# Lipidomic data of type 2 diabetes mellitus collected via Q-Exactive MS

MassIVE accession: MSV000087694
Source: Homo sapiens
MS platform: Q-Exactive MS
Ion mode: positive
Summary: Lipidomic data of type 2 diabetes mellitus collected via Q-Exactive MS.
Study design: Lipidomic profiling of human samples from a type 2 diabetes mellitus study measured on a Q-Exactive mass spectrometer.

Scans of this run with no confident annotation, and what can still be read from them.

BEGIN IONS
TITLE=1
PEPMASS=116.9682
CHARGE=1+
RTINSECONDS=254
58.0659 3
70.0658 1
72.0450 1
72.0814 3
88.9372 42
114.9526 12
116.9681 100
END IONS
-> Likely inorganic or metal-containing ion. Estimated probability 0.80.

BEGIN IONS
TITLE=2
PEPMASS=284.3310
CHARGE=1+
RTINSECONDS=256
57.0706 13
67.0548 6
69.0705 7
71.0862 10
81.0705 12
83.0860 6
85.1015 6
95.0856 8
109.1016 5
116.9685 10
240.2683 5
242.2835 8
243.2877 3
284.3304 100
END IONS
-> Composition C19H42N+; not identified further.

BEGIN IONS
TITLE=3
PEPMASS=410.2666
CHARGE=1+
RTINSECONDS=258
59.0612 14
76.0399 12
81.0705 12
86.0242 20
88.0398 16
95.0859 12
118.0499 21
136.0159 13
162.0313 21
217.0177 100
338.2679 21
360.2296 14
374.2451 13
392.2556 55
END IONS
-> Fragments with one fitting formula: 118.0499 C4H8NO3+, 95.0859 C7H11+, 88.0398 C3H6NO2+, 86.0242 C3H4NO2+, 81.0705 C6H9+, 76.0399 C2H6NO2+. Formula: undetermined. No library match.

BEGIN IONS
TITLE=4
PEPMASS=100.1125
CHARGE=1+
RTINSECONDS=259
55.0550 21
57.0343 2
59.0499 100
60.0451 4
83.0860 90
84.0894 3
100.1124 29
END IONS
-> Composition C6H14N+; not identified further. Estimated probability 0.97.
Peak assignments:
  55.0550: C4H7+
  83.0860: C6H11+
  100.1124: precursor

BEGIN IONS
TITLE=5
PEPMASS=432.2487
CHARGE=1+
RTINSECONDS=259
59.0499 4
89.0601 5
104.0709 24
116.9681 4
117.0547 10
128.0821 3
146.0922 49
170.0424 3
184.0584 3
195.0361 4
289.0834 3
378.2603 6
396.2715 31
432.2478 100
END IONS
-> Fragments with one fitting formula: 128.0821 C5H10N3O+, 117.0547 C5H9O3+, 104.0709 C4H10NO2+, 89.0601 C4H9O2+. Formula: undetermined. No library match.

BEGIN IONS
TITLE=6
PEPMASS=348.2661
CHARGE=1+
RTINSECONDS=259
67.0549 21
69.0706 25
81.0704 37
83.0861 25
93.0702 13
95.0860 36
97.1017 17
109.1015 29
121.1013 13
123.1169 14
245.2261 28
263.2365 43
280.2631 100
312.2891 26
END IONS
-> Ion formula probably C19H39ClNO2+. Another ion of the same compound would help confirm this. Estimated probability 0.56.
Peak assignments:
  67.0549: C5H7+
  69.0706: C5H9+
  81.0704: C6H9+
  83.0861: C6H11+
  93.0702: C7H9+
  95.0860: C7H11+
  97.1017: C7H13+
  109.1015: C8H13+
  121.1013: C9H13+
  123.1169: C9H15+

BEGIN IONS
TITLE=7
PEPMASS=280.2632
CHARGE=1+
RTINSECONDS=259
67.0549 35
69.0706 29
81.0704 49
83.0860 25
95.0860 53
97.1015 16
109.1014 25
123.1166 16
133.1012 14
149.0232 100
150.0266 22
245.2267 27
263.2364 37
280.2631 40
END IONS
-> Composition C18H34NO+; not identified further. Estimated probability 0.96.
Peak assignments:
  67.0549: C5H7+
  69.0706: C5H9+
  81.0704: C6H9+
  83.0860: C6H11+
  95.0860: C7H11+
  97.1015: C7H13+
  109.1014: C8H13+
  123.1166: C9H15+
  133.1012: C10H13+
  245.2267: C18H29+
  280.2631: precursor

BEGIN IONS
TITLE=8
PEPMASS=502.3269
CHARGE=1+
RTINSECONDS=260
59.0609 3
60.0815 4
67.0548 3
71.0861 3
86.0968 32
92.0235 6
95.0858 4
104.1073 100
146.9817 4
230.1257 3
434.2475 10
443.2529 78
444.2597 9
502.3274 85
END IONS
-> C24H50NNaO6P+; most likely C24H50NO6P as [M+Na]+. No structure assigned. Class: Glycerophospholipids. Estimated probability 0.97.
Peak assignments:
  60.0815: C3H10N+
  86.0968: C5H12N+
  104.1073: C5H14NO+
  502.3274: precursor

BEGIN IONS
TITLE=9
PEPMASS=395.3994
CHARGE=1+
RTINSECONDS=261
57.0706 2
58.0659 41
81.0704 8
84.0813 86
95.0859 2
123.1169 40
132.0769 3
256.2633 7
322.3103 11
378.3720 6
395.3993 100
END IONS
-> [M+H]+ of C25H50N2O; probably N-(2,2,6,6-tetramethylpiperidin-4-yl)hexadecanamide, CCCCCCCCCCCCCCCC(=O)NC1CC(C)(C)NC(C)(C)C1 or a near isomer. Class: Fatty Acyls. Estimated probability 0.71.
Candidates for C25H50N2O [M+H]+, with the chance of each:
  N-(2,2,6,6-tetramethylpiperidin-4-yl)hexadecanamide, CCCCCCCCCCCCCCCC(=O)NC1CC(C)(C)NC(C)(C)C1 (0.71)
  other (0.29)
Peak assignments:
  58.0659: C3H8N+
  81.0704: C6H9+
  84.0813: C5H10N+
  123.1169: C9H15+
  256.2633: C16H34NO+
  395.3993: precursor

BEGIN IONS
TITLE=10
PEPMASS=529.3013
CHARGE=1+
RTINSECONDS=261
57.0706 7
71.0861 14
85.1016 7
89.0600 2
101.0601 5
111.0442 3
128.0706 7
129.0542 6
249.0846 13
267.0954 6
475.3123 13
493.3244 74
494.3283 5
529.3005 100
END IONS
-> Ion formula probably C28H41N4O6+. The call may need more than this one scan.

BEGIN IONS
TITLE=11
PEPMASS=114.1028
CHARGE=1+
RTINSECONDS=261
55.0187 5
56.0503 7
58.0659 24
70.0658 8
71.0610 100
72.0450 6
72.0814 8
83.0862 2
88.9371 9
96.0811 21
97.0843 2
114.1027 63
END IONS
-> C5H12N3+; most likely C5H11N3 as [M+H]+. No structure assigned. Estimated probability 0.73.
Peak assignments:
  56.0503: C3H6N+
  58.0659: C3H8N+
  70.0658: C4H8N+
  71.0610: C3H7N2+
  72.0814: C4H10N+
  114.1027: precursor

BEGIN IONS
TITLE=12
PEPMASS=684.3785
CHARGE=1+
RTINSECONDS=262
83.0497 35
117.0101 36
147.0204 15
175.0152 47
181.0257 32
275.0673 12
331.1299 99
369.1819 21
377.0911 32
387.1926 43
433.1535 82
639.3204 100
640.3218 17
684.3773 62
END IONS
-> Fragments with one fitting formula: 83.0497 C5H7O+. Formula: undetermined. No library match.

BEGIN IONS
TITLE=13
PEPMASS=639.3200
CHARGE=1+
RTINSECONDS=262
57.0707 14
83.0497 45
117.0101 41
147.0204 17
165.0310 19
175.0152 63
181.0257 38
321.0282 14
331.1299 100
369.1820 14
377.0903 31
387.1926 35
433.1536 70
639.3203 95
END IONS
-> Fragments with one fitting formula: 83.0497 C5H7O+. Formula: undetermined. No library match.

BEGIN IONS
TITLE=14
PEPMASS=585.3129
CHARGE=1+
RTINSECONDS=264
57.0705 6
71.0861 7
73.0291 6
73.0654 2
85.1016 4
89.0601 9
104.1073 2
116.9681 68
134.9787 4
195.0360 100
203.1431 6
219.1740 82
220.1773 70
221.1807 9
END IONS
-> Fragments with one fitting formula: 89.0601 C4H9O2+, 73.0291 C3H5O2+, 71.0861 C5H11+. Formula: undetermined. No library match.

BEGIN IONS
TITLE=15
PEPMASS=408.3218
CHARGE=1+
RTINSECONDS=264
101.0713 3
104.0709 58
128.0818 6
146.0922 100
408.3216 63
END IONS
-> C23H42N3O3+; most likely C23H41N3O3 as [M+H]+. No structure assigned. Estimated probability 0.86.
Candidates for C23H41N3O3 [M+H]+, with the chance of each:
  CCCCCC=CCC=CCCCCCCCC(=O)NC(=N)N(C)CC(=O)OC (in silico) (0.20)
  other (0.80)
Peak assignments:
  104.0709: C4H10NO2+
  128.0818: C5H10N3O+
  146.0922: C5H12N3O2+
  408.3216: precursor

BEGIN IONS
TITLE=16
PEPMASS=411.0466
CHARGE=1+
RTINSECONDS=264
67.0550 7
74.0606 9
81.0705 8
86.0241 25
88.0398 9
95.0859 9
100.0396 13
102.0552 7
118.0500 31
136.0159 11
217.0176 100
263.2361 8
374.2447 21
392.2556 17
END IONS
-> Fragments with one fitting formula: 118.0500 C4H8NO3+, 102.0552 C4H8NO2+, 100.0396 C4H6NO2+, 95.0859 C7H11+, 88.0398 C3H6NO2+, 86.0241 C3H4NO2+, 81.0705 C6H9+, 74.0606 C3H8NO+. Formula: undetermined. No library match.

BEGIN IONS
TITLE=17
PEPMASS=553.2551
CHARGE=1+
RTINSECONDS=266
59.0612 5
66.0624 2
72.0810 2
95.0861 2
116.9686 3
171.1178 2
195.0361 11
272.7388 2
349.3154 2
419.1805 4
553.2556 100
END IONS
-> Fragments with one fitting formula: 171.1178 C13H15+, 95.0861 C7H11+, 72.0810 C4H10N+. Formula: undetermined. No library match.

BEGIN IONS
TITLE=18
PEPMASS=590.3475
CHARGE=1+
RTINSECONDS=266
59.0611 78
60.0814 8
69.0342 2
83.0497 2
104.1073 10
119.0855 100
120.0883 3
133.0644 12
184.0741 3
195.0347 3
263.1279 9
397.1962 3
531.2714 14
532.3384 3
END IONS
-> Fragments with one fitting formula: 119.0855 C9H11+, 104.1073 C5H14NO+, 60.0814 C3H10N+. Formula: undetermined. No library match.

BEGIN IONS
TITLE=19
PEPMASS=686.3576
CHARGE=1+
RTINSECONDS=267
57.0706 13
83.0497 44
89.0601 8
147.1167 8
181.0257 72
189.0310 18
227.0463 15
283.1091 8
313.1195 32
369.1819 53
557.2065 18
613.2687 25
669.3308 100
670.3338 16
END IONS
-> C34H58NO9P2+; most likely C34H54O9P2 as [M+NH4]+. No structure assigned.

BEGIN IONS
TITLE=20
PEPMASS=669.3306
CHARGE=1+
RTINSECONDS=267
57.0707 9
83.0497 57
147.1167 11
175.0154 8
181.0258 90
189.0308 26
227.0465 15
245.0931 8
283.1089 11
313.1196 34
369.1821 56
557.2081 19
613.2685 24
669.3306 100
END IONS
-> C34H55O9P2+; most likely C34H54O9P2 as [M+H]+. No structure assigned. Estimated probability 0.84.
Candidates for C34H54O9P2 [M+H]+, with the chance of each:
  COP(=O)(OCC1(CO)COP(=O)(Oc2ccc(C(C)(C)C)cc2C(C)(C)C)OC1)Oc1ccc(C(C)(C)C)cc1C(C)(C)C (in silico) (0.19)
  other (0.81)
Peak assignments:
  57.0707: C4H9+
  83.0497: C5H7O+
  147.1167: C11H15+
  175.0154: C6H8O4P+
  181.0258: C5H10O5P+
  189.0308: C7H10O4P+
  227.0465: C10H12O4P+
  557.2081: C26H39O9P2+
  669.3306: precursor

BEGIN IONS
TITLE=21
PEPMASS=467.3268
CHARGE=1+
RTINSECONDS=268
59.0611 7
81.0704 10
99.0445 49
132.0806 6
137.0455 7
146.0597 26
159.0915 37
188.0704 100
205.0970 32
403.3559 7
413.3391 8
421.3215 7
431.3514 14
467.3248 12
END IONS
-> Tentatively the lipid FA 18:2 amide of tryptophan (C29H42N2O3, [M+H]+). Estimated probability 0.57.
Peak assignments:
  59.0611: C2H7N2+
  81.0704: C6H9+
  99.0445: C5H7O2+
  132.0806: C9H10N+
  146.0597: C9H8NO+
  159.0915: C10H11N2+
  188.0704: C11H10NO2+
  205.0970: C11H13N2O2+
  421.3215: C28H41N2O+
  467.3248: precursor

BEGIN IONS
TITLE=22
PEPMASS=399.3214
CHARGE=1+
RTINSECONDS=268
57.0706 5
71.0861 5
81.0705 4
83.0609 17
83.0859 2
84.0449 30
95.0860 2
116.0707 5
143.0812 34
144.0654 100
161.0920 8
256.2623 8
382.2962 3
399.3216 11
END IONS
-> [M+H]+ of C22H42N2O4; probably methyl (2S)-5-amino-2-(hexadecanoylamino)-5-oxopentanoate, CCCCCCCCCCCCCCCC(=O)NC(CCC(N)=O)C(=O)OC or a near isomer. Class: Carboxylic acids and derivatives. Estimated probability 0.75.
Candidates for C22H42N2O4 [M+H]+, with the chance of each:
  methyl (2S)-5-amino-2-(hexadecanoylamino)-5-oxopentanoate, CCCCCCCCCCCCCCCC(=O)NC(CCC(N)=O)C(=O)OC (0.75)
  other (0.25)
Peak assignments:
  57.0706: C4H9+
  71.0861: C5H11+
  83.0609: C4H7N2+
  84.0449: C4H6NO+
  116.0707: C5H10NO2+
  143.0812: C6H11N2O2+
  144.0654: C6H10NO3+
  161.0920: C6H13N2O3+
  399.3216: precursor

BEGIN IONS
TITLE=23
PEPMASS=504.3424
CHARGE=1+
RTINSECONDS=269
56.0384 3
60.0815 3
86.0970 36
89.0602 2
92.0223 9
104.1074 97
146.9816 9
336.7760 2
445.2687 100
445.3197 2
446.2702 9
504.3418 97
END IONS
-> Tentatively the lipid LPC O-16:0 (C24H52NO6P, [M+Na]+). Estimated probability 0.64.
Peak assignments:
  86.0970: C5H12N+
  104.1074: C5H14NO+
  146.9816: C2H5NaO4P+
  445.2687: C21H43NaO6P+
  504.3418: precursor

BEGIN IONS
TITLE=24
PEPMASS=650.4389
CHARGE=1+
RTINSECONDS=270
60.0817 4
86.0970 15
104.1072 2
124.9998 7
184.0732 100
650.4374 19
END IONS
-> Likely the lipid PC 25:1;O (C33H65NO9P, [M]+). Estimated probability 0.70.
Peak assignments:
  86.0970: C5H12N+
  124.9998: C2H6O4P+
  184.0732: C5H15NO4P+
  650.4374: precursor

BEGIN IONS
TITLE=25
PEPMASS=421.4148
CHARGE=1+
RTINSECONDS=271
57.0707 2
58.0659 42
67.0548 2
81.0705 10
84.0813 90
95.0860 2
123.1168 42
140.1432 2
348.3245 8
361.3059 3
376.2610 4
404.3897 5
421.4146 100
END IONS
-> C27H53N2O+; most likely C27H52N2O as [M+H]+. No structure assigned. Estimated probability 0.87.
Candidates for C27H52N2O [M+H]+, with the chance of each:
  CCCCCCCCC=CCCCCCCCC(=O)NC1CC(C)(C)NC(C)(C)C1 (in silico) (0.21)
  other (0.79)
Peak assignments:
  58.0659: C3H8N+
  81.0705: C6H9+
  84.0813: C5H10N+
  123.1168: C9H15+
  404.3897: C27H50NO+
  421.4146: precursor

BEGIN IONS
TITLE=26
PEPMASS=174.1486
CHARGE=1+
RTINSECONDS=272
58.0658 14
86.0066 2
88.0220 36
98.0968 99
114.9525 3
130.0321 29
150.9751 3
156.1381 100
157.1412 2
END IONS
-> Composition C9H20NO2+; not identified further. Estimated probability 1.00.
Candidates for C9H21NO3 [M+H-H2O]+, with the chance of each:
  Triisopropanolamine, CC(O)CN(CC(C)O)CC(C)O (0.30)
  other (0.70)
Peak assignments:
  58.0658: C3H8N+
  98.0968: C6H12N+
  156.1381: C9H18NO+

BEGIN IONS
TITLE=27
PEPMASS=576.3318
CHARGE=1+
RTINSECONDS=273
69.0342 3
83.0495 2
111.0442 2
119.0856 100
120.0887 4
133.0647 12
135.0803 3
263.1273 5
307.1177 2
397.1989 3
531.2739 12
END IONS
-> Fragments with one fitting formula: 133.0647 C9H9O+, 119.0856 C9H11+. Formula: undetermined. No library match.

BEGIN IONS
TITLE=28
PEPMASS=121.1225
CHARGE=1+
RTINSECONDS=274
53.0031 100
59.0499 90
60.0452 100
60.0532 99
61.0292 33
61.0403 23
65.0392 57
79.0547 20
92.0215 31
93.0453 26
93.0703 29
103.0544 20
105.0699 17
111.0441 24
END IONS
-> Formula: undetermined. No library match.

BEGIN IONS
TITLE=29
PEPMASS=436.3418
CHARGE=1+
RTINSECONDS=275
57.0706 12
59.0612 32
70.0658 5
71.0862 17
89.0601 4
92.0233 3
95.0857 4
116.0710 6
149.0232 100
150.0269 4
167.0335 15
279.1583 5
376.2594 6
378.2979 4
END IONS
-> C26H46NO4+; most likely C26H42O4 as [M+NH4]+. No structure assigned. Class: Benzene and substituted derivatives. Estimated probability 0.83.
Peak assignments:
  57.0706: C4H9+
  71.0862: C5H11+
  95.0857: C7H11+
  149.0232: C8H5O3+
  167.0335: C8H7O4+
